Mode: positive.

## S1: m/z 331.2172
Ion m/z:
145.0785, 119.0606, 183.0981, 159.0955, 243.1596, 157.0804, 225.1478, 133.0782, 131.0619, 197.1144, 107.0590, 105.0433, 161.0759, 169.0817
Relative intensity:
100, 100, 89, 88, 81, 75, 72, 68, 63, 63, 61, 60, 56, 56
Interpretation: Small ions: 119.0606 C7H7N2+. RT = 5.1 min

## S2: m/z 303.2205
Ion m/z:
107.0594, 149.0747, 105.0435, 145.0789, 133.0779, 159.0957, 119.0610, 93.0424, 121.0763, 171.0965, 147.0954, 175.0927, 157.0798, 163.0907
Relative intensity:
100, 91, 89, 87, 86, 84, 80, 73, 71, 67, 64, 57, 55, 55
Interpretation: No confident match or formula. RT = 5.1 min

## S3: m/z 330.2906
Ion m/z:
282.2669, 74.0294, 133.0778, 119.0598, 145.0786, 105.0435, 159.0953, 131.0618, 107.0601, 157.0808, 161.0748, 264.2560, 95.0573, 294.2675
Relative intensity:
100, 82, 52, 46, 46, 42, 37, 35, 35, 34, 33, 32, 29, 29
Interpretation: Small ions: 107.0601 C6H7N2+. RT = 5.2 min

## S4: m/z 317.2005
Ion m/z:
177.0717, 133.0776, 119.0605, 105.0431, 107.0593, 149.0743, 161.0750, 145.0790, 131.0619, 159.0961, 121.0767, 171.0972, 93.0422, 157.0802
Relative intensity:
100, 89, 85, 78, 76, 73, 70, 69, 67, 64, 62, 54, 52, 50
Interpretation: Small ions: 119.0605 C7H7N2+. RT = 5.2 min

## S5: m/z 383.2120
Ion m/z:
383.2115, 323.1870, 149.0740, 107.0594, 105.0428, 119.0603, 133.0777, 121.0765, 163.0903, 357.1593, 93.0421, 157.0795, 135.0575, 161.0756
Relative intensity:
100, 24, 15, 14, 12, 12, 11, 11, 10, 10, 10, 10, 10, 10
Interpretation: Small ions: 119.0603 C7H7N2+. RT = 5.2 min

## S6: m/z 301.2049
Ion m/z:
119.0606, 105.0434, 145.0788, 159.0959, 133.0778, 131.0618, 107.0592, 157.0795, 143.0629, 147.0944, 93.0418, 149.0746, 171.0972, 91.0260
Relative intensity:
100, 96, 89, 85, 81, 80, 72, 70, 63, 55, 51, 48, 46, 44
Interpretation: No annotation. RT = 5.2 min

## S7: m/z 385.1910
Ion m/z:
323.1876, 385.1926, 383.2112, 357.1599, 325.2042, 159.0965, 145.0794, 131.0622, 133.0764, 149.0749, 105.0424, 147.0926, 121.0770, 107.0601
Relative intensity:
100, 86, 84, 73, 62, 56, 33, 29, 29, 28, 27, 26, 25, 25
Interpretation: Mass differences fit C2H4 to 357.1599. Small ions: 107.0601 C6H7N2+. RT = 5.2 min

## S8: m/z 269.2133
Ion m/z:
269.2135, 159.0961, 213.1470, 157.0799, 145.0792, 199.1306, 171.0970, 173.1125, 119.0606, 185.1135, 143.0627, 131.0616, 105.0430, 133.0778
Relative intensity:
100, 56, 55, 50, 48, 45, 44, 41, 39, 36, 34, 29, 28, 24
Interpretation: Unknown. RT = 5.3 min

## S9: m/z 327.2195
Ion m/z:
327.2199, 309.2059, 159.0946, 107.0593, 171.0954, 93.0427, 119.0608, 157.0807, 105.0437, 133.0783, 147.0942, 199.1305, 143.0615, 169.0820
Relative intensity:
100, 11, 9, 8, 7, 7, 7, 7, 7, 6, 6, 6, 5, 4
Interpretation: Small ions: 119.0608 C7H7N2+. RT = 5.3 min

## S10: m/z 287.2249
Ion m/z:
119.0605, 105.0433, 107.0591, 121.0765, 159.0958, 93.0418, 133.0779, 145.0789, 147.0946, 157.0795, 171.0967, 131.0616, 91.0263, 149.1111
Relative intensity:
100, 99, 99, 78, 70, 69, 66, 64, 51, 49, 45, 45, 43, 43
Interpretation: Small ions: 119.0605 C7H7N2+. RT = 5.3 min

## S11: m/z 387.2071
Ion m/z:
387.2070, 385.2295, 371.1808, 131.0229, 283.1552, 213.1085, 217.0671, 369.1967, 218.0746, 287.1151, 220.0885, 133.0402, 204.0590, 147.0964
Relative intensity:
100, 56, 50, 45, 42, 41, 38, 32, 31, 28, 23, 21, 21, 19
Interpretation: Mass differences fit H2O to 369.1967. RT = 5.4 min

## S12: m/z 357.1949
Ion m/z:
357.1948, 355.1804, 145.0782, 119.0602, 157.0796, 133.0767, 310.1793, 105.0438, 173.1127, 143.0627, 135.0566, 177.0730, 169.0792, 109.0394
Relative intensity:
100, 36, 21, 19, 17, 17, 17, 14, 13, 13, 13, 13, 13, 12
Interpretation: Small ions: 119.0602 C7H7N2+, 109.0394 C5H5N2O+. RT = 5.4 min

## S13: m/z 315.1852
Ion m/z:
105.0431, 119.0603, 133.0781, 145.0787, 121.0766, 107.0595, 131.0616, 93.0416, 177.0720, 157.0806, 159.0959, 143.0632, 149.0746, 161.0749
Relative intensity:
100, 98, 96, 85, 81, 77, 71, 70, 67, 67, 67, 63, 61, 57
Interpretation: Small ions: 119.0603 C7H7N2+. RT = 5.4 min

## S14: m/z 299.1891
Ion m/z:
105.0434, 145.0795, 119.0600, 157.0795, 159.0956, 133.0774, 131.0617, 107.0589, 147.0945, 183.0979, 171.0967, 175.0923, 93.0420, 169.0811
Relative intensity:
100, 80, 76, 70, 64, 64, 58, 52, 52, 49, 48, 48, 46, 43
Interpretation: Unassigned. RT = 5.4 min

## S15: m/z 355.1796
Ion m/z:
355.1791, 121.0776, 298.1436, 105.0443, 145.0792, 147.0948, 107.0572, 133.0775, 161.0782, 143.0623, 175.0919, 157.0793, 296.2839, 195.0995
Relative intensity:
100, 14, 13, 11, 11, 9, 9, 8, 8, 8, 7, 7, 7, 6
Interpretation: Small ions: 105.0443 C6H5N2+. RT = 5.5 min

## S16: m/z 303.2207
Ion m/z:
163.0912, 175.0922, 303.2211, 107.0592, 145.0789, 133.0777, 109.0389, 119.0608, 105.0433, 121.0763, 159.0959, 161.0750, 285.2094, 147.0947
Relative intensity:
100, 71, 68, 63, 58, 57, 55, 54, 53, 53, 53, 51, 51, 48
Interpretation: Mass differences fit H2O to 285.2094. RT = 5.5 min

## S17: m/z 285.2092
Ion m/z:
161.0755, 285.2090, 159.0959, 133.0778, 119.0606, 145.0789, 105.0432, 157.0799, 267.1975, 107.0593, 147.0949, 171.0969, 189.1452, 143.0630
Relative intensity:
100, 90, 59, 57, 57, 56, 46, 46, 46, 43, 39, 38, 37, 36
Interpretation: Mass differences fit H2O to 267.1975. Small ions: 119.0606 C7H7N2+. RT = 5.5 min

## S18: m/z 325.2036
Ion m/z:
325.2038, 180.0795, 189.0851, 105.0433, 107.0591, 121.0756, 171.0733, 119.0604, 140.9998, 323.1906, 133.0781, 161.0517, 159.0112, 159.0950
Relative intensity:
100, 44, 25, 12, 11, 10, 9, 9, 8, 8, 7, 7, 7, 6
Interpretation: Small ions: 119.0604 C7H7N2+. RT = 5.6 min

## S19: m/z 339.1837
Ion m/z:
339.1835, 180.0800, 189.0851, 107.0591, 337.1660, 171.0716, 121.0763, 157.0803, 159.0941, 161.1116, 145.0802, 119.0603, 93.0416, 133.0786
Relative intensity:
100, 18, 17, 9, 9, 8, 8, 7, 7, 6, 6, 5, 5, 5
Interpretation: Small ions: 119.0603 C7H7N2+. RT = 5.7 min

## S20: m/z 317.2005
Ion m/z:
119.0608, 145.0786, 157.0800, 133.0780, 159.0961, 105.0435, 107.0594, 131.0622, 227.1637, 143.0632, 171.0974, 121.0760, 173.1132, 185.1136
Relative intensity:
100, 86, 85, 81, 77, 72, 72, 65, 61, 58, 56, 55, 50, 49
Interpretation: Small ions: 119.0608 C7H7N2+. RT = 5.8 min

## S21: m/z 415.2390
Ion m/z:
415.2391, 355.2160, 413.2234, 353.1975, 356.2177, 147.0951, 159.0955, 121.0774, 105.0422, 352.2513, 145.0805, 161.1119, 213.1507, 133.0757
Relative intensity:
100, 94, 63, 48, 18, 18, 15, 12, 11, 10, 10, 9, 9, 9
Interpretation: Mass differences fit C2H4O2 to 355.2160. RT = 5.8 min

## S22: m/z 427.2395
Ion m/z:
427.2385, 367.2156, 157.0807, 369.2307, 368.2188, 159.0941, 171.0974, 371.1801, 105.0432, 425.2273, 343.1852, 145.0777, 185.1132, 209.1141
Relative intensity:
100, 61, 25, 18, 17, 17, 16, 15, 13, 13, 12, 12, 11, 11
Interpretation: Unknown. RT = 5.8 min

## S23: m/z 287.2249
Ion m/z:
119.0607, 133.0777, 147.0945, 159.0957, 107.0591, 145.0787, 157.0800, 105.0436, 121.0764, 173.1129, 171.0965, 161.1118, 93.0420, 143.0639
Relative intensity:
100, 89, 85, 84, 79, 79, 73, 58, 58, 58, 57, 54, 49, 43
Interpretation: Small ions: 119.0607 C7H7N2+. RT = 5.8 min

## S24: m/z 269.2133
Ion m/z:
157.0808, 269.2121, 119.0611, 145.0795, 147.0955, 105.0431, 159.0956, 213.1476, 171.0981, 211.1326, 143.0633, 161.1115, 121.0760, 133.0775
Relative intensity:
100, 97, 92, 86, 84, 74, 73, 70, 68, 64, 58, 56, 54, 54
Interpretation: No confident match or formula. RT = 5.9 min

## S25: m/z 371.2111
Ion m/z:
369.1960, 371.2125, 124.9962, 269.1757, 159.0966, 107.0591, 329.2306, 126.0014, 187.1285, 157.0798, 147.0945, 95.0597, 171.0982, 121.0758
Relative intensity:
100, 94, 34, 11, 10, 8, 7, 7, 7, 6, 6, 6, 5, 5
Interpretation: Unassigned. RT = 5.9 min

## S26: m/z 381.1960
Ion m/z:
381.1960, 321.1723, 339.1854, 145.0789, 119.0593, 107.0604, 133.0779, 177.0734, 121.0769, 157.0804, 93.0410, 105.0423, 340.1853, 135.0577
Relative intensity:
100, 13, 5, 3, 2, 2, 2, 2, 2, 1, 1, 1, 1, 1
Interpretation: Mass differences fit C2H2O to 339.1854. Small ions: 107.0604 C6H7N2+. RT = 5.9 min

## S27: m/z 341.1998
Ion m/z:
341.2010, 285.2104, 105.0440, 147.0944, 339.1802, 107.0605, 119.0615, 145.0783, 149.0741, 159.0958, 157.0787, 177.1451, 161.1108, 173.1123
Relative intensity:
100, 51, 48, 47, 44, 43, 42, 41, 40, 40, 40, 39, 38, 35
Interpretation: Small ions: 107.0605 C6H7N2+. RT = 5.9 min

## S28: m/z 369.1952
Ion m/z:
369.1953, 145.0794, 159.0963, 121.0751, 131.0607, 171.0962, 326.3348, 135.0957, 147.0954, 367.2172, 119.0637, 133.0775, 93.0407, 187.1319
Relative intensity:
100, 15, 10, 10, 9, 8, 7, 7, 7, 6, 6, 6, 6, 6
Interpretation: Not annotated. RT = 6.0 min

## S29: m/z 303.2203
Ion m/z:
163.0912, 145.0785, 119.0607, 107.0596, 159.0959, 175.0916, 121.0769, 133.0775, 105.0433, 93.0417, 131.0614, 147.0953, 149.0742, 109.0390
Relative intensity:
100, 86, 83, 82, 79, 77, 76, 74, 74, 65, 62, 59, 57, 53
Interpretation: No confident match or formula. RT = 6.0 min

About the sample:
Organism or sample type: Sarcophyton glaucum
Mass spectrometer: maXis
Method: C18 reverse phase, ESI positive, maXis
Material: soft coral, dried
Setting: marine, 5-30 m depth
Extract: dichloromethane-methanol (1:1)
Study: Indonesian Marine Soft Coral in Sabang Island 2020
Keywords: Diterpenoid, Cembrane, Sabang Island
MassIVE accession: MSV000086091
